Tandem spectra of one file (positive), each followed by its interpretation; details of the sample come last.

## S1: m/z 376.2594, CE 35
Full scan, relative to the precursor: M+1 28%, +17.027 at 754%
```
- 57.0703[15] = C4H9+ (piece *C(C)(C)C)
- 61.9888[2]
- 176.8219[2]
- 209.1294[6] = C11H17N2O2+
- 210.9701[2]
- 218.1301[2] = C12H16N3O+
- 265.2720[2]
- 275.1764[2] = C16H23N2O2+ (piece *c1cc(NC(=O)C(C)(C)C)cc(NC(=O)C(C)(C)C)c1)
- 287.9384[2]
- 292.2032[4] = C16H26N3O2+ (piece *Nc1cc(NC(=O)C(C)(C)C)cc(NC(=O)C(C)(C)C)c1)
- 293.1874[5] = C16H25N2O3+
- 293.2104[2] = C16H27N3O2+•
- 302.1879[10] = C17H24N3O2+
- 376.2610[100] = C21H34N3O3+ (precursor)
```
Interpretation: Likely CC(C)(C)C(=O)Nc1cc(NC(=O)C(C)(C)C)cc(NC(=O)C(C)(C)C)c1 (C21H33N3O3, [M+H]+). Likely class: Benzene and substituted derivatives. RT 126 s.
Structure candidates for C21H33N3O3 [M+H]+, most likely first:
  CC(C)(C)C(=O)Nc1cc(NC(=O)C(C)(C)C)cc(NC(=O)C(C)(C)C)c1, p=0.72
  other, p=0.28

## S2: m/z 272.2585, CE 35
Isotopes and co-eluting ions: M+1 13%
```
- 57.0254[3]
- 57.0702[15] = C4H9+
- 58.0655[28] = C3H8N+
- 71.0858[9] = C5H11+
- 98.9037[4]
- 104.0712[18] = C4H10NO2+
- 118.8689[4]
- 137.0583[4]
- 224.2617[4]
- 227.1765[11]
- 272.2596[100] = C16H34NO2+ (precursor)
```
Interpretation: [M+H]+ of C16H33NO2; probably 2-(Dodecyldimethylammonio)acetate, CCCCCCCCCCCC[N+](C)(C)CC(=O)[O-] or a near isomer. RT 84 s.
Structure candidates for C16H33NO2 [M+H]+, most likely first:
  2-(Dodecyldimethylammonio)acetate, CCCCCCCCCCCC[N+](C)(C)CC(=O)[O-], p=0.80
  other, p=0.20

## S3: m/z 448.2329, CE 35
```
- 74.0968[8]
- 112.8960[17]
- 113.0601[13] = C6H9O2+
- 114.8936[7]
- 119.0859[16] = C9H11+
- 123.0805[6] = C8H11O+
- 133.0654[100] = C9H9O+
- 134.0688[32]
- 135.0806[6] = C9H11O+
- 229.0450[5]
- 279.1240[7] = C15H19O5+
- 297.1346[9] = C15H21O6+
- 311.7015[5]
- 344.7909[5]
```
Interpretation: Ion formula probably C24H34NO7+. The spectrum may be mixed. RT 75 s.

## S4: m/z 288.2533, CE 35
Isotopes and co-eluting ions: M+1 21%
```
- 70.0654[10] = C4H8N+
- 88.0760[20] = C4H10NO+
- 94.9301[7]
- 95.0859[10] = C7H11+
- 112.8963[44]
- 114.8933[11]
- 118.0867[22] = C5H12NO2+
- 130.0867[10] = C6H12NO2+
- 144.1023[14] = C7H14NO2+
- 270.2450[14] = C16H32NO2+
- 288.2549[100] = C16H34NO3+ (precursor)
```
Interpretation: Composition C16H34NO3+; not identified further. RT 92 s.

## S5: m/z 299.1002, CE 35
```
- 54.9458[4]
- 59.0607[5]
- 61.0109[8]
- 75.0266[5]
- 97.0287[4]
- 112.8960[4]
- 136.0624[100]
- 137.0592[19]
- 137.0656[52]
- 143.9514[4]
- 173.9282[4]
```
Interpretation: Composition C11H16N5O3S+; not identified further. What was isolated is the M+1 isotope of that ion. RT 100 s.

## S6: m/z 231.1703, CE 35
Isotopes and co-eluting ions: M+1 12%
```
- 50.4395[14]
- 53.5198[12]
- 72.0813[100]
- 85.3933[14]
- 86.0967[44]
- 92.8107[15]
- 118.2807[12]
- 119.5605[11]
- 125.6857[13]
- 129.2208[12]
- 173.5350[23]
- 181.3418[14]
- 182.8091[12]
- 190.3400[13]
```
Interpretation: Composition C11H23N2O3+; not identified further. Much of the strong signal is not assigned to this ion. RT 175 s.

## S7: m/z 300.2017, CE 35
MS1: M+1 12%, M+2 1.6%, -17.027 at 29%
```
- 74.0967[12]
- 89.0603[100] = C4H9O2+ (piece *CCOCCO)
- 103.0767[4] = C5H11O2+
- 112.8961[7]
- 133.0866[35] = C6H13O3+ (piece *CCOCCOCCO)
- 136.0624[95]
- 137.0656[8]
- 177.1128[18]
- 195.9704[6]
- 283.1769[38] = C12H27O7+
```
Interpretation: Likely Hexaethylene glycol, OCCOCCOCCOCCOCCOCCO (C12H26O7, [M+NH4]+). Likely class: Organooxygen compounds. RT 91 s.
Structure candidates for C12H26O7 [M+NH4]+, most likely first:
  Hexaethylene glycol, OCCOCCOCCOCCOCCOCCO, p=0.83
  other, p=0.17

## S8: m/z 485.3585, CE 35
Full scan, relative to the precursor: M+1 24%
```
- 62.0605[2]
- 81.0704[4]
- 84.0813[6] = C5H10N+ tetrahydropyridinium (piperidine type)
- 102.0920[94] = C5H12NO+
- 123.1175[9] = C9H15+
- 128.1076[6] = C7H14NO+
- 184.1704[7] = C11H22NO+ (piece *C1CC(C)(C)N(CCO)C(C)(C)C1)
- 202.1079[1]
- 302.1976[10] = C15H28NO5+ (piece *OC(=O)CCC(=O)OC1CC(C)(C)N(CCO)C(C)(C)C1)
- 313.2754[1]
- 324.3274[4]
- 485.3607[100] = C26H49N2O6+ (precursor)
```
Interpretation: Likely CC1(C)CC(OC(=O)CCC(=O)OC2CC(C)(C)N(CCO)C(C)(C)C2)CC(C)(C)N1CCO (C26H48N2O6, [M+H]+). Likely class: Piperidines. RT 80 s.
Structure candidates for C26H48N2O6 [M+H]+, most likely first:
  CC1(C)CC(OC(=O)CCC(=O)OC2CC(C)(C)N(CCO)C(C)(C)C2)CC(C)(C)N1CCO, p=0.72
  CCON1C(C)(C)CC(OC(=O)CCC(=O)OC2CC(C)(C)N(OCC)C(C)(C)C2)CC1(C)C, p=0.04
  other, p=0.24

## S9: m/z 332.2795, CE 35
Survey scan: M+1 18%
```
- 58.0655[35]
- 87.0446[11] = C4H7O2+
- 88.0761[1]
- 91.0548[100] = C7H7+
- 240.2696[31] = C16H34N+
```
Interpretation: Composition C18H38NO4+; not identified further. Likely class: Fatty Acyls. This scan alone may not settle the call. RT 80 s.

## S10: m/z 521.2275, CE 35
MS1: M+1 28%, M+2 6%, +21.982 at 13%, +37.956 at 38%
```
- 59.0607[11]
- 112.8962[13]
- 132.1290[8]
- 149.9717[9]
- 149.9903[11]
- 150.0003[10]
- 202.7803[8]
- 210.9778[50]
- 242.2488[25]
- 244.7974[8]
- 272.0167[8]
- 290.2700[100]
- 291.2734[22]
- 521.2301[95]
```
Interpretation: Composition C22H43KO9P+; not identified further. This ion alone may not settle the call. RT 75 s.

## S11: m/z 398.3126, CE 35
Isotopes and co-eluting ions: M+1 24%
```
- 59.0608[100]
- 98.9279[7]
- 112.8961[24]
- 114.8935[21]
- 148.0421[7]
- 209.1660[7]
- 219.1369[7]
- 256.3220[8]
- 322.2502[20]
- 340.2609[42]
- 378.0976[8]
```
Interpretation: No annotation. RT 92 s.

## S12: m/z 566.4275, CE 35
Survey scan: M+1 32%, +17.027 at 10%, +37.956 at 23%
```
- 96.0812[7] = C6H10N+
- 112.8961[4]
- 113.1076[6] = C6H13N2+
- 114.0919[30] = C6H12NO+
- 209.1659[23] = C12H21N2O+
- 226.1924[8] = C12H24N3O+
- 228.1606[8] = C12H22NO3+
- 322.2501[15] = C18H32N3O2+
- 339.2769[4] = C18H35N4O2+
- 341.2445[3] = C18H33N2O4+
- 435.3349[13] = C24H43N4O3+
- 453.3453[4] = C24H45N4O4+
- 548.4196[25] = C30H54N5O4+
- 566.4302[100] = C30H56N5O5+ (precursor)
```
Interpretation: [M+H]+ of C30H55N5O5; best candidate, uncertain: O=C1CCCCCNC(=O)CCCCCNC(=O)CCCCCNC(=O)CCCCCNC(=O)CCCCCN1. RT 89 s.
Structure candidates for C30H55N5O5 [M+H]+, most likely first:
  O=C1CCCCCNC(=O)CCCCCNC(=O)CCCCCNC(=O)CCCCCNC(=O)CCCCCN1, p=0.58
  other, p=0.42

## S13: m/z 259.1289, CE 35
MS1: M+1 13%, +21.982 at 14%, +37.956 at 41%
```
- 142.0867[100] = C7H12NO2+
- 148.1655[23]
- 180.9500[22]
- 204.9946[30]
- 253.2065[22]
```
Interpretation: Ion formula probably C11H19N2O5+. Likely class: Carboxylic acids and derivatives. RT 177 s.

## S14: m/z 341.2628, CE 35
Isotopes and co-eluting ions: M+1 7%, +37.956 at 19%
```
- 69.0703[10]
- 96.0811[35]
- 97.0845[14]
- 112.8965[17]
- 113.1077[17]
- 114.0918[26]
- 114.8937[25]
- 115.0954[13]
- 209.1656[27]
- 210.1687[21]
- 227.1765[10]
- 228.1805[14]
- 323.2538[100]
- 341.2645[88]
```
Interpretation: Composition C18H34N3O3+; not identified further. What was isolated is the M+1 isotope of that ion. RT 92 s.

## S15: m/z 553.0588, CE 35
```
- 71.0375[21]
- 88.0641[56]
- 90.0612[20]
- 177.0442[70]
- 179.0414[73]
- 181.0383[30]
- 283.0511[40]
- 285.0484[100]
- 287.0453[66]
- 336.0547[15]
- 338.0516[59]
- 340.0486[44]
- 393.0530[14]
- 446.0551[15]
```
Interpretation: Unassigned. RT 153 s.

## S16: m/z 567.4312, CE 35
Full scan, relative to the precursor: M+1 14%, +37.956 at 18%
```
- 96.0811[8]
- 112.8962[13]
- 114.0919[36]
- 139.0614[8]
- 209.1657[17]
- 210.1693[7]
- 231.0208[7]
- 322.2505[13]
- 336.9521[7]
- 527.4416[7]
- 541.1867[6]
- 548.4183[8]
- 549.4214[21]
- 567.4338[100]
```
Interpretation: [M+H]+ of C30H55N5O5; best candidate, uncertain: O=C1CCCCCNC(=O)CCCCCNC(=O)CCCCCNC(=O)CCCCCNC(=O)CCCCCN1. What was isolated is the M+1 isotope of that ion. RT 93 s.

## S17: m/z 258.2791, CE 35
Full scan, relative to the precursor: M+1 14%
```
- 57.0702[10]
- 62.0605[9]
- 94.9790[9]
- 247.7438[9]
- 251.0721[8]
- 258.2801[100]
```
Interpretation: Composition C16H36NO+; not identified further. RT 87 s.

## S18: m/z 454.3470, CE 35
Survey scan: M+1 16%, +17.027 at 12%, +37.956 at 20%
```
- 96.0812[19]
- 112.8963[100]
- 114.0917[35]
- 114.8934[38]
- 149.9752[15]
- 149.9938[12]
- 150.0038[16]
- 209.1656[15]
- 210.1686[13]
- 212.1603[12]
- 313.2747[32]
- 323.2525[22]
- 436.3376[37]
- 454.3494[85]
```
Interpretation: Ion formula probably C24H45N4O4+. What was isolated is the M+1 isotope of that ion. RT 94 s.

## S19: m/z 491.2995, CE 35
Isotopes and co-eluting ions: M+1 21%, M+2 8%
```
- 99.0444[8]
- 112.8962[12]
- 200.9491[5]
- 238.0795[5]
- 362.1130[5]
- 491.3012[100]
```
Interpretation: Ion formula probably C24H44KN4O4+. This ion alone may not settle the call. RT 94 s.

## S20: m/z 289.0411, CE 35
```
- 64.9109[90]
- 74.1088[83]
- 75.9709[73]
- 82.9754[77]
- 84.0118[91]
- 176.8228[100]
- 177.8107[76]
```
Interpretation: Likely inorganic or metal-containing ion. RT 170 s.

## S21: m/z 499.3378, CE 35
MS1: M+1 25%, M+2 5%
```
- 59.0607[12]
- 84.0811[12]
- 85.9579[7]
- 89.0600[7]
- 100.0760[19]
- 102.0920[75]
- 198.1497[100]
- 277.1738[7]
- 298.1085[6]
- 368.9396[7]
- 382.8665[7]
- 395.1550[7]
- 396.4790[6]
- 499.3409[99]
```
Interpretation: Formula candidates: C26H47N2O7+ 0.53. Assuming C26H47N2O7+: fragment formulas: 198.1497 C11H20NO2+, 102.0920 C5H12NO+, 100.0760 C5H10NO+, 84.0811 C5H10N+, 59.0607 C2H7N2+. RT 80 s.

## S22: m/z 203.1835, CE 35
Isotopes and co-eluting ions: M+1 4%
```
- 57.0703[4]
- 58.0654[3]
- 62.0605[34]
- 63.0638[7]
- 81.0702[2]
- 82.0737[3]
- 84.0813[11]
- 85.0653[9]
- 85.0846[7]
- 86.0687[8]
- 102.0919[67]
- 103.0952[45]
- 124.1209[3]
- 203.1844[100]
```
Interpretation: Composition C11H24NO2+; not identified further. Likely class: Piperidines. What was isolated is the M+1 isotope of that ion. RT 163 s.

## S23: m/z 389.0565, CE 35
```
- 88.0640[100]
- 103.9925[30]
- 149.9649[41]
- 149.9717[41] = C5H3KO3+•
- 149.9786[49] = C5H5KNS+
- 149.9916[38]
- 245.8064[34]
- 246.2622[39]
```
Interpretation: [M+K]+ of C16H18N2O5S; a weak lead is penicillin v, CC1(C)SC2C(NC(=O)COc3ccccc3)C(=O)N2C1C(=O)O or something close to it. RT 139 s.

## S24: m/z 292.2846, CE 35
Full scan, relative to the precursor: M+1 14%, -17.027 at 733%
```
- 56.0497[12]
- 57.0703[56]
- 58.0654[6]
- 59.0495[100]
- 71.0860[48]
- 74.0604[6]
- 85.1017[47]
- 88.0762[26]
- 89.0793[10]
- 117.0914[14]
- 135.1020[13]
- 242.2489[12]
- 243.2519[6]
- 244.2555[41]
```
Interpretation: No confident match or formula. RT 80 s.

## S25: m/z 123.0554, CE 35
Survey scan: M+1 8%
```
- 68.0500[1]
- 78.0343[2]
- 80.0500[62] = C5H6N+
- 96.0449[19] = C5H6NO+
- 106.0293[2]
- 123.0561[100] = C6H7N2O+ (precursor)
```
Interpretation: [M+H]+ of C6H6N2O; probably Nicotinamide, NC(=O)c1cccnc1 or a near isomer. RT 96 s.
Structure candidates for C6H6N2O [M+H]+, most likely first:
  Nicotinamide, NC(=O)c1cccnc1, p=0.45
  other, p=0.55

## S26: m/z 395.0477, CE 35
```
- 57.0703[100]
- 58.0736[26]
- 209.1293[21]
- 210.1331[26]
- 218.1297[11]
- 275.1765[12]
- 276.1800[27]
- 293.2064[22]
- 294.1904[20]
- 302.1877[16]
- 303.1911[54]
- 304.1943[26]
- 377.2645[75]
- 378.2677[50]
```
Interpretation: Not annotated. RT 131 s.

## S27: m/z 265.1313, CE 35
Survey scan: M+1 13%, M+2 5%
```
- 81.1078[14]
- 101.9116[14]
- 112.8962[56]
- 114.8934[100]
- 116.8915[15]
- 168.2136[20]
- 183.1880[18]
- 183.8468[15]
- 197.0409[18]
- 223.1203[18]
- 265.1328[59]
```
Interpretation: Composition C12H22KN2O2+; not identified further. This ion alone may not settle the call. Much of the strong signal is not assigned to this ion. RT 96 s.

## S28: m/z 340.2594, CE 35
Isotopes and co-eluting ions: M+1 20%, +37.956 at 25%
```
- 69.0703[14] = C5H9+
- 79.0546[5] = C6H7+
- 96.0813[45] = C6H10N+
- 97.0653[3]
- 112.8964[4]
- 113.1079[22] = C6H13N2+
- 114.0919[47] = C6H12NO+
- 114.8936[5]
- 209.1657[58] = C12H21N2O+
- 226.1926[4] = C12H24N3O+
- 227.1763[21] = C12H23N2O2+
- 322.2503[93] = C18H32N3O2+
- 323.2531[1]
- 340.2610[100] = C18H34N3O3+ (precursor)
```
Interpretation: Likely O=C1CCCCCNC(=O)CCCCCNC(=O)CCCCCN1 (C18H33N3O3, [M+H]+). RT 86 s.
Structure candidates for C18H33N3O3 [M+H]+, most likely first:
  O=C1CCCCCNC(=O)CCCCCNC(=O)CCCCCN1, p=0.75
  other, p=0.25

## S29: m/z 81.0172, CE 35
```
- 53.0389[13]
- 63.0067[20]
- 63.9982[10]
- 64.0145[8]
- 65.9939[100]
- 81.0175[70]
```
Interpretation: Precursor loses H2O to 63.0067. RT 101 s.

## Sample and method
Source: Vibrio cholerae
Acquired on: Thermo Fusion Orbitrap
Method: hilic pos
Strain: N16961 background
Material: bacterial cells
Sample: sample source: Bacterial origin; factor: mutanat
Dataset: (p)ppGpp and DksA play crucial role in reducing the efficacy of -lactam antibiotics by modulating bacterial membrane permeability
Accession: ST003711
